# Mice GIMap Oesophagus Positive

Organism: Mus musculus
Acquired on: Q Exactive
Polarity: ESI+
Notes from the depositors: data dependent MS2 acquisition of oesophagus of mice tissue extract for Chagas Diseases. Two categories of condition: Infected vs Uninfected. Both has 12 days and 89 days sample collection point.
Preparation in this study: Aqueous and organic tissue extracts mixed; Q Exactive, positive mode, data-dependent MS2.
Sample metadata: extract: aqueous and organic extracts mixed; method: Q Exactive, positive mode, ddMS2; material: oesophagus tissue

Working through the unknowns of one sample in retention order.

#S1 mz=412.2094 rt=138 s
(60.0811 : 0.14) [C3H10N+]; (67.0543 : 0.09) [C5H7+]; (70.0652 : 0.31) [C4H8N+]; (72.0808 : 0.07) [C4H10N+]; (84.0445 : 0.07) [C4H6NO+]; (84.0808 : 0.13) [C5H10N+]; (86.0964 : 0.66) [C5H12N+]; (95.0603 : 0.06); (104.1070 : 0.76) [C5H14NO+]; (109.1012 : 0.07) [C8H13+]; (110.0713 : 0.24); (120.0807 : 0.12) [C8H10N+]; (124.9998 : 0.23) [C2H6O4P+]; (152.0567 : 0.10); (184.0734 : 1.00) [C5H15NO4P+]; (234.1349 : 0.07); (280.1404 : 0.12); (412.2062 : 0.43) [precursor]
What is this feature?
Ion formula probably C17H35NO8P+.

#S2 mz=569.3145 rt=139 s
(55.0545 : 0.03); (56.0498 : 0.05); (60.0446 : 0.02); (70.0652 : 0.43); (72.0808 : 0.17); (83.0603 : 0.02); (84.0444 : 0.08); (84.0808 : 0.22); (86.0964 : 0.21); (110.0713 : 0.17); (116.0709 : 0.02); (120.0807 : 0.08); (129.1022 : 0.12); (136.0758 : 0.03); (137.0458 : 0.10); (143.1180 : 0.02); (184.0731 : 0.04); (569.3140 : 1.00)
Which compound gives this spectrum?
Fragments with one fitting formula: 137.0458 C5H5N4O+, 136.0758 C8H10NO+, 129.1022 C6H13N2O+, 120.0807 C8H10N+, 116.0709 C5H10NO2+, 110.0713 C5H8N3+, 86.0964 C5H12N+, 84.0808 C5H10N+, 84.0444 C4H6NO+, 72.0808 C4H10N+, 70.0652 C4H8N+, 56.0498 C3H6N+, 55.0545 C4H7+. Formula: undetermined. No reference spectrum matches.

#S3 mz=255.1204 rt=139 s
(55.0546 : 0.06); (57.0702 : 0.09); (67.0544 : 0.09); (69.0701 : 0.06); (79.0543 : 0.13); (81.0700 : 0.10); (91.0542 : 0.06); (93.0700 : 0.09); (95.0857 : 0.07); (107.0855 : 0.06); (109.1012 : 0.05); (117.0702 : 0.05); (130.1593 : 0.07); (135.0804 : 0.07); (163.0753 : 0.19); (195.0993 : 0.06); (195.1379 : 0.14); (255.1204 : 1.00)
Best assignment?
Losses from the precursor: C2H4O2 to 195.0993. Fragments with one fitting formula: 117.0702 C9H9+, 109.1012 C8H13+, 95.0857 C7H11+, 93.0700 C7H9+, 91.0542 C7H7+, 81.0700 C6H9+, 79.0543 C6H7+, 69.0701 C5H9+, 67.0544 C5H7+, 57.0702 C4H9+, 55.0546 C4H7+. Formula: undetermined. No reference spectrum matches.

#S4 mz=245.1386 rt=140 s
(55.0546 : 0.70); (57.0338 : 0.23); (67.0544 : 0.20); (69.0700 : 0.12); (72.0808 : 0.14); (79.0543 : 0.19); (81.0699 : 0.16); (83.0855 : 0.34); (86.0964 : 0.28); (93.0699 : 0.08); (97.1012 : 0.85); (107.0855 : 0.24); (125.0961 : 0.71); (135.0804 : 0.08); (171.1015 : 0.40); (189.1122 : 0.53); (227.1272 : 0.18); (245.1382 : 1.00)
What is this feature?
Losses from the precursor: H2O to 227.1272, C6H10O5 to 83.0855. Fragments with one fitting formula: 171.1015 C9H15O3+, 125.0961 C8H13O+, 107.0855 C8H11+, 97.1012 C7H13+, 93.0699 C7H9+, 86.0964 C5H12N+, 83.0855 C6H11+, 81.0699 C6H9+, 79.0543 C6H7+, 72.0808 C4H10N+, 69.0700 C5H9+, 67.0544 C5H7+, 57.0338 C3H5O+, 55.0546 C4H7+. Formula: undetermined. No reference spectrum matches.

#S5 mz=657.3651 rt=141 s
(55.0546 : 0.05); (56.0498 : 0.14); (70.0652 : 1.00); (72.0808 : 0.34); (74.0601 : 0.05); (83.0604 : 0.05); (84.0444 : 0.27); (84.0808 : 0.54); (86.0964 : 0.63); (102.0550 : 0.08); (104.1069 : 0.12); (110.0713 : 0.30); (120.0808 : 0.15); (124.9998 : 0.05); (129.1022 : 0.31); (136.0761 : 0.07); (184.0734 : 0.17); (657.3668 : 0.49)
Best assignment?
Fragments with one fitting formula: 136.0761 C8H10NO+, 129.1022 C6H13N2O+, 120.0808 C8H10N+, 110.0713 C5H8N3+, 104.1069 C5H14NO+, 102.0550 C4H8NO2+, 86.0964 C5H12N+, 84.0808 C5H10N+, 84.0444 C4H6NO+, 83.0604 C4H7N2+, 74.0601 C3H8NO+, 72.0808 C4H10N+, 70.0652 C4H8N+, 56.0498 C3H6N+, 55.0546 C4H7+. Formula: undetermined. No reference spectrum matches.

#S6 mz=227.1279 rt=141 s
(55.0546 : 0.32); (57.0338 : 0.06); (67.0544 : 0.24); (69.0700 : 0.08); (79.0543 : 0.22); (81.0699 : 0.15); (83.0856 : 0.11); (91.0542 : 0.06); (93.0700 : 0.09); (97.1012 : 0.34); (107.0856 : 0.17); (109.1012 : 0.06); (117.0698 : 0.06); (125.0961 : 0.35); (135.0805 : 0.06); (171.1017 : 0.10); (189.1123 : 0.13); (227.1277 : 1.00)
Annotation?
Losses from the precursor: C6H10O4 to 81.0699. Fragments with one fitting formula: 171.1017 C9H15O3+, 135.0805 C9H11O+, 125.0961 C8H13O+, 109.1012 C8H13+, 107.0856 C8H11+, 97.1012 C7H13+, 93.0700 C7H9+, 91.0542 C7H7+, 83.0856 C6H11+, 81.0699 C6H9+, 79.0543 C6H7+, 69.0700 C5H9+, 67.0544 C5H7+, 57.0338 C3H5O+, 55.0546 C4H7+. Formula: undetermined. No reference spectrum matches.

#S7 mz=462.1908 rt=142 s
(74.0059 : 0.22) [C2H4NS+]; (76.0216 : 0.41) [C2H6NS+]; (84.0444 : 0.43) [C4H6NO+]; (85.0396 : 0.25) [C3H5N2O+]; (95.0856 : 0.18) [C7H11+]; (109.1013 : 0.16) [C8H13+]; (116.0165 : 0.20) [C4H6NOS+]; (130.0500 : 0.32) [C5H8NO3+]; (131.0452 : 0.19) [C4H7N2O3+]; (162.0220 : 0.40) [C5H8NO3S+]; (177.0329 : 1.00); (179.0485 : 0.34); (184.0735 : 0.13) [C9H12O4+•]; (231.0434 : 0.14); (315.1374 : 0.12) [C14H23N2O4S+]; (333.1479 : 0.40) [C14H25N2O5S+]; (387.1584 : 0.22) [C17H27N2O6S+]; (462.1872 : 0.27) [precursor]
What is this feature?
Likely formula C19H31N3O8S ([M+H]+, ion C19H32N3O8S+). Class: Carboxylic acids and derivatives.
Ranked candidates for C19H31N3O8S [M+H]+: CCCCCC1OC(=O)CC1SCC(NC(=O)CCC(N)C(=O)O)C(=O)NCC(=O)O (in silico): 8% | CCCCC=CC(CC(=O)O)SCC(NC(=O)CCC(N)C(=O)O)C(=O)NCC(=O)O (in silico): 3% | none of these: 89%

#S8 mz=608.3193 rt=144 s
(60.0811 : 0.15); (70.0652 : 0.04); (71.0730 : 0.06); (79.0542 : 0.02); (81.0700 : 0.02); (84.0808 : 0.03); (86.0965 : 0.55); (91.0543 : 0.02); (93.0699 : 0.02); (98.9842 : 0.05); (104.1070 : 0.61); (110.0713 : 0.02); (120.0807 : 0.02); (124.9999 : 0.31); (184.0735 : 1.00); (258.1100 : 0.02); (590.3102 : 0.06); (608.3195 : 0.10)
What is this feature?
Formula candidates: C28H51NO11P+ (score 0.75, explains 95%); C33H47NNaO8+ (score 0.22, explains 95%). If right, neutral C28H50NO11P, [M+H]+. If C28H51NO11P+: fragment formulas: 590.3102 C28H49NO10P+, 184.0735 C5H15NO4P+, 124.9999 C2H6O4P+, 104.1070 C5H14NO+, 98.9842 H4O4P+, 86.0965 C5H12N+, 60.0811 C3H10N+. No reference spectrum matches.

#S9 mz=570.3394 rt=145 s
(60.0810 : 0.09) [C3H10N+]; (70.0652 : 0.01); (71.0730 : 0.03); (86.0964 : 0.37) [C5H12N+]; (98.9841 : 0.03); (104.1070 : 0.22) [C5H14NO+]; (124.9998 : 0.24) [C2H6O4P+]; (184.0733 : 1.00) [C5H15NO4P+]; (412.2099 : 0.02); (452.2404 : 0.03); (534.3201 : 0.02); (552.3308 : 0.03); (570.3420 : 0.04) [precursor]
Best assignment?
A weak lead: LPC 18:1;O3, C26H52NO10P, [M+H]+. A better scan would help confirm this.

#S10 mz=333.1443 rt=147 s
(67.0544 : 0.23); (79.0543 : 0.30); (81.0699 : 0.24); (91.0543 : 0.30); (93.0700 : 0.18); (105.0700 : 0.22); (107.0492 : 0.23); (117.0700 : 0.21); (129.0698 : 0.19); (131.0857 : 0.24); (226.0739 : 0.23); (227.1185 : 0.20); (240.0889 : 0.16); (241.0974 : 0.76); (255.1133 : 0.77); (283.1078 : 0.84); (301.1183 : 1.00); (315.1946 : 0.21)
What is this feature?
Losses from the precursor: CH4O to 301.1183. Formula candidates: C17H21N2O5+ (score 0.81, explains 96%). If right, neutral C17H20N2O5, [M+H]+. If C17H21N2O5+: main product ions: 301.1183 C16H17N2O4+, 283.1078 C16H15N2O3+, 255.1133 C15H15N2O2+, 241.0974 C14H13N2O2+, 227.1185 C14H15N2O+, 131.0857 C10H11+, 129.0698 C10H9+, 117.0700 C9H9+, 107.0492 C7H7O+, 105.0700 C8H9+, 93.0700 C7H9+, 91.0543 C7H7+, 81.0699 C6H9+, 79.0543 C6H7+, 67.0544 C5H7+. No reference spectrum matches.

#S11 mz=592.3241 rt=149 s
(60.0811 : 0.12) [C3H10N+]; (67.0544 : 0.02); (70.0651 : 0.02); (71.0730 : 0.05); (79.0543 : 0.02); (81.0699 : 0.01); (84.0808 : 0.01); (86.0964 : 0.46) [C5H12N+]; (91.0543 : 0.02); (93.0698 : 0.01); (98.9842 : 0.04) [H4O4P+]; (104.1070 : 0.48) [C5H14NO+]; (105.0699 : 0.01); (124.9999 : 0.26) [C2H6O4P+]; (184.0734 : 1.00) [C5H15NO4P+]; (556.3074 : 0.01); (574.3148 : 0.10) [C28H49NO9P+]; (592.3253 : 0.08) [precursor]
Annotation?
Tentatively 2-(prostaglandin H2)-glycero-3-phosphocholine, CCCCCC(O)C=CC1C2CC(OO2)C1CC=CCCCC(=O)OC(CO)COP(=O)([O-])OCC[N+](C)(C)C or a related isomer (C28H50NO10P, [M+H]+). Class: Fatty Acyls.
Ranked candidates for C28H50NO10P [M+H]+: 2-(prostaglandin H2)-glycero-3-phosphocholine, CCCCCC(O)C=CC1C2CC(OO2)C1CC=CCCCC(=O)OC(CO)COP(=O)([O-])OCC[N+](C)(C)C: 17% | 2-(prostaglandin E2)-glycero-3-phosphocholine, CCCCCC(O)C=CC1C(O)CC(=O)C1CC=CCCCC(=O)OC(CO)COP(=O)([O-])OCC[N+](C)(C)C: 12% | none of these: 71%

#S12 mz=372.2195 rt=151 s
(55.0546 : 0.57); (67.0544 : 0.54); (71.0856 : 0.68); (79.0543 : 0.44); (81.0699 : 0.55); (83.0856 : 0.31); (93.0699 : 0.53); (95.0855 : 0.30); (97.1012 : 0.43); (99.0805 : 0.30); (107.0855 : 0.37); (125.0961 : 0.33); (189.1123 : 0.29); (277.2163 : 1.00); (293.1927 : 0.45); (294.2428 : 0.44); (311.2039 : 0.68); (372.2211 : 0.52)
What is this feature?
Formula candidates: C19H34NO4S+ (score 0.75, explains 100%). If right, neutral C19H33NO4S, [M+H]+. If C19H34NO4S+: fragments: 311.2039 C18H31O2S+, 294.2428 C18H32NO2+, 293.1927 C18H29OS+, 277.2163 C18H29O2+, 189.1123 C9H17O4+, 125.0961 C8H13O+, 107.0855 C8H11+, 99.0805 C6H11O+, 97.1012 C7H13+, 95.0855 C7H11+, 93.0699 C7H9+, 83.0856 C6H11+, 81.0699 C6H9+, 79.0543 C6H7+, 71.0856 C5H11+, 67.0544 C5H7+, 55.0546 C4H7+. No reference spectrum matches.

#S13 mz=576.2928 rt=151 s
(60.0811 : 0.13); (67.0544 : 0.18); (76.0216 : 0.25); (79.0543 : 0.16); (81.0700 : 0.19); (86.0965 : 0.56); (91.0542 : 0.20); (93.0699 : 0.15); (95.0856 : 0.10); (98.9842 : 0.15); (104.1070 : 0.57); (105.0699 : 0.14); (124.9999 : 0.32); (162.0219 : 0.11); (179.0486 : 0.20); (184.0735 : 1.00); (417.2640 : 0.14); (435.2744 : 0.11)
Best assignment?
Losses from the precursor: C2H8NO4P to 435.2744. Formula candidates: C27H47NO10P+ (score 0.77, explains 91%); C32H43NNaO7+ (score 0.19, explains 91%). If right, neutral C27H46NO10P, [M+H]+. If C27H47NO10P+: main product ions: 435.2744 C25H39O6+, 417.2640 C25H37O5+, 184.0735 C5H15NO4P+, 179.0486 C13H7O+, 124.9999 C2H6O4P+, 105.0699 C8H9+, 104.1070 C5H14NO+, 98.9842 H4O4P+, 95.0856 C7H11+, 93.0699 C7H9+, 91.0542 C7H7+, 86.0965 C5H12N+, 81.0700 C6H9+, 79.0543 C6H7+, 67.0544 C5H7+, 60.0811 C3H10N+. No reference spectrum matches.

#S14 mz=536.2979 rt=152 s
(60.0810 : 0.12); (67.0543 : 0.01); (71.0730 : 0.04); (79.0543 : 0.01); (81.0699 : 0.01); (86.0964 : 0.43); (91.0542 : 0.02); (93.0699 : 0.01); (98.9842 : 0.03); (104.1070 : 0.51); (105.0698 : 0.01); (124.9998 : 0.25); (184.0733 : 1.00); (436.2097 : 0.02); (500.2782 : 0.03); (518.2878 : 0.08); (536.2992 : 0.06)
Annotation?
Formula candidates: C25H47NO9P+ (score 0.79, explains 100%); C30H43NNaO6+ (score 0.14, explains 100%). If right, neutral C25H46NO9P, [M+H]+. If C25H47NO9P+: peaks explained: 518.2878 C25H45NO8P+, 184.0733 C5H15NO4P+, 124.9998 C2H6O4P+, 104.1070 C5H14NO+, 86.0964 C5H12N+, 60.0810 C3H10N+. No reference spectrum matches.

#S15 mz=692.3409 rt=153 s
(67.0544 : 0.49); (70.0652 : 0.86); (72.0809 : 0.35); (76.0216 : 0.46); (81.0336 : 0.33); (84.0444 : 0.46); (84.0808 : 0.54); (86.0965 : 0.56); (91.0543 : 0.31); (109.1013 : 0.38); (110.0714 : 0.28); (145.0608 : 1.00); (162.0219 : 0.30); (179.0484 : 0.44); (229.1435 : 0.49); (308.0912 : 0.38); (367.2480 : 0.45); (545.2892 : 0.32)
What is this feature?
Fragments with one fitting formula: 145.0608 C5H9N2O3+, 110.0714 C5H8N3+, 109.1013 C8H13+, 91.0543 C7H7+, 86.0965 C5H12N+, 84.0808 C5H10N+, 84.0444 C4H6NO+, 81.0336 C5H5O+, 72.0809 C4H10N+, 70.0652 C4H8N+, 67.0544 C5H7+. Formula: undetermined. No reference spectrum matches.

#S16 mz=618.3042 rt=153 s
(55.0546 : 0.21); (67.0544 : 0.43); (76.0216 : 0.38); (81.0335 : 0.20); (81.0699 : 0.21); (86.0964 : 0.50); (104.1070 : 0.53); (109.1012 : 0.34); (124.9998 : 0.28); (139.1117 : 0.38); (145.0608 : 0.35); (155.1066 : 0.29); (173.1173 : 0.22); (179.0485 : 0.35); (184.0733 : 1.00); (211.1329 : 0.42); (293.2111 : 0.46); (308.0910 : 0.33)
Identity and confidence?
Fragments with one fitting formula: 173.1173 C9H17O3+, 155.1066 C9H15O2+, 145.0608 C5H9N2O3+, 139.1117 C9H15O+, 109.1012 C8H13+, 104.1070 C5H14NO+, 86.0964 C5H12N+, 81.0699 C6H9+, 81.0335 C5H5O+, 67.0544 C5H7+, 55.0546 C4H7+. Formula candidates: C28H48N3O10S+ (score 0.13, explains 96%). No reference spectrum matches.

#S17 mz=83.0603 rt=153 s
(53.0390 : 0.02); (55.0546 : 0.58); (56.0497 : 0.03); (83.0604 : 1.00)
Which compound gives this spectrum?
Likely formula C4H6N2 ([M+H]+, ion C4H7N2+).

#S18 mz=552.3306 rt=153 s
(60.0810 : 0.10) [C3H10N+]; (67.0544 : 0.01); (71.0730 : 0.04); (86.0964 : 0.41) [C5H12N+]; (98.9841 : 0.04); (104.1069 : 0.28) [C5H14NO+]; (124.9998 : 0.25) [C2H6O4P+]; (184.0733 : 1.00) [C5H15NO4P+]; (534.3195 : 0.05) [C26H49NO8P+]; (552.3305 : 0.05) [precursor]
What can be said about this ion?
A weak lead: LPC 18:2;O2, C26H50NO9P, [M+H]+.

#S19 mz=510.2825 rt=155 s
(55.0546 : 0.23) [C4H7+]; (67.0544 : 0.55) [C5H7+]; (71.0856 : 0.23) [C5H11+]; (79.0543 : 0.29) [C6H7+]; (81.0699 : 0.41) [C6H9+]; (91.0542 : 0.19) [C7H7+]; (93.0699 : 0.30) [C7H9+]; (95.0855 : 0.23) [C7H11+]; (98.9842 : 0.16) [H4O4P+]; (107.0855 : 0.20) [C8H11+]; (109.1012 : 0.24) [C8H13+]; (229.1434 : 0.21) [C12H21O4+]; (277.2162 : 0.30) [C18H29O2+]; (351.2527 : 1.00) [C21H35O4+]; (369.2632 : 0.23) [C21H37O5+]; (431.2192 : 0.20) [C21H36O7P+]; (474.2617 : 0.18) [C23H41NO7P+]; (492.2714 : 0.16) [C23H43NO8P+]
What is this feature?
Ion formula probably C23H45NO9P+. This ion alone may not settle the call.

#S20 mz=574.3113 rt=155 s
(55.0545 : 0.04) [C4H7+]; (60.0810 : 0.11) [C3H10N+]; (67.0544 : 0.08) [C5H7+]; (71.0730 : 0.08); (79.0542 : 0.07) [C6H7+]; (81.0699 : 0.07) [C6H9+]; (86.0964 : 0.59) [C5H12N+]; (91.0542 : 0.07) [C7H7+]; (93.0699 : 0.06) [C7H9+]; (98.9842 : 0.05); (104.1070 : 1.00) [C5H14NO+]; (124.9998 : 0.16); (146.9817 : 0.14) [C2H5NaO4P+]; (184.0733 : 0.59); (391.2452 : 0.29) [C21H36NaO5+]; (515.2380 : 0.47) [C23H41NaO9P+]; (556.3061 : 0.06); (574.3116 : 0.25) [precursor]
Which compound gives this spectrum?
A weak lead: LPC 18:2;O2, C26H50NO9P, [M+Na]+. A better scan would help confirm this.

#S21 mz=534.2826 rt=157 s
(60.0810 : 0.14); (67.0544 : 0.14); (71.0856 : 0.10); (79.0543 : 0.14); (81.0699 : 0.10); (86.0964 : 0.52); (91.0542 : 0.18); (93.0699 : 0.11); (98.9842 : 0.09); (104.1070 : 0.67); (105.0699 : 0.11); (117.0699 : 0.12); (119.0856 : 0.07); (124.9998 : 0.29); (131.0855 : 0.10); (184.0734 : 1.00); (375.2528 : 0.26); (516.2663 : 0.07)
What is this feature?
Formula candidates: C25H45NO9P+ (score 0.64, explains 97%). If right, neutral C25H44NO9P, [M+H]+. If C25H45NO9P+: main product ions: 375.2528 C23H35O4+, 184.0734 C5H15NO4P+, 131.0855 C10H11+, 124.9998 C2H6O4P+, 119.0856 C9H11+, 117.0699 C9H9+, 105.0699 C8H9+, 104.1070 C5H14NO+, 98.9842 H4O4P+, 93.0699 C7H9+, 91.0542 C7H7+, 86.0964 C5H12N+, 81.0699 C6H9+, 79.0543 C6H7+, 71.0856 C5H11+, 67.0544 C5H7+, 60.0810 C3H10N+. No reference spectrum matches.

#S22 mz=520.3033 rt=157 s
(60.0811 : 0.13) [C3H10N+]; (67.0543 : 0.03); (71.0730 : 0.05); (79.0543 : 0.03); (81.0699 : 0.02); (86.0964 : 0.45) [C5H12N+]; (91.0543 : 0.03); (93.0699 : 0.03); (98.9842 : 0.04); (104.1070 : 0.59) [C5H14NO+]; (105.0699 : 0.02); (119.0855 : 0.02); (124.9999 : 0.27) [C2H6O4P+]; (184.0734 : 1.00) [C5H15NO4P+]; (185.0772 : 0.02); (361.2375 : 0.02); (484.2842 : 0.04); (502.2933 : 0.25) [C25H45NO7P+]
Annotation?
A weak lead: LPC 17:3;O, C25H46NO8P, [M+H]+.

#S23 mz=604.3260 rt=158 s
(57.0702 : 0.20) [C4H9+]; (58.9952 : 0.26) [C2H3S+]; (67.0544 : 0.21) [C5H7+]; (76.0216 : 0.96) [C2H6NS+]; (81.0699 : 0.19) [C6H9+]; (87.0263 : 0.13) [C4H7S+]; (95.0855 : 0.17) [C7H11+]; (116.0164 : 0.34) [C4H6NOS+]; (144.0113 : 0.16) [C5H6NO2S+]; (151.0576 : 0.15) [C9H11S+]; (162.0219 : 0.51) [C5H8NO3S+]; (179.0484 : 1.00); (184.0733 : 0.23) [C9H12O4+•]; (233.0590 : 0.18); (279.2318 : 0.19) [C18H31O2+]; (372.2564 : 0.31) [C20H38NO3S+]; (457.2728 : 0.40) [C23H41N2O5S+]; (475.2833 : 0.24) [C23H43N2O6S+]
Best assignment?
Likely formula C28H49N3O9S ([M+H]+, ion C28H50N3O9S+). Class: Carboxylic acids and derivatives.

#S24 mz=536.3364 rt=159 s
(60.0810 : 0.11) [C3H10N+]; (67.0544 : 0.03); (69.0700 : 0.01); (71.0730 : 0.04); (79.0543 : 0.02); (81.0699 : 0.03); (86.0964 : 0.41) [C5H12N+]; (91.0543 : 0.02); (93.0699 : 0.02); (95.0855 : 0.02); (98.9842 : 0.04); (104.1070 : 0.52) [C5H14NO+]; (124.9998 : 0.25) [C2H6O4P+]; (184.0734 : 1.00) [C5H15NO4P+]; (377.2679 : 0.02); (500.3225 : 0.02); (518.3257 : 0.17) [C26H49NO7P+]; (536.3303 : 0.01) [precursor]
Best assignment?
A weak lead: LPC 18:2;O, C26H50NO8P, [M+H]+.

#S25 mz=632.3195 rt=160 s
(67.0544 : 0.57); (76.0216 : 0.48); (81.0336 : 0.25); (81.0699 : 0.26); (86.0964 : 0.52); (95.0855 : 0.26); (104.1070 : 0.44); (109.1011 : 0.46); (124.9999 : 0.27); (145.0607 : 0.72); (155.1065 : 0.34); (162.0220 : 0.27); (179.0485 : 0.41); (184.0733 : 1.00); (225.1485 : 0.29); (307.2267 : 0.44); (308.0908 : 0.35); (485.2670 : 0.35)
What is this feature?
Fragments with one fitting formula: 155.1065 C9H15O2+, 145.0607 C5H9N2O3+, 109.1011 C8H13+, 104.1070 C5H14NO+, 95.0855 C7H11+, 86.0964 C5H12N+, 81.0699 C6H9+, 81.0336 C5H5O+, 67.0544 C5H7+. Formula: undetermined. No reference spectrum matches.
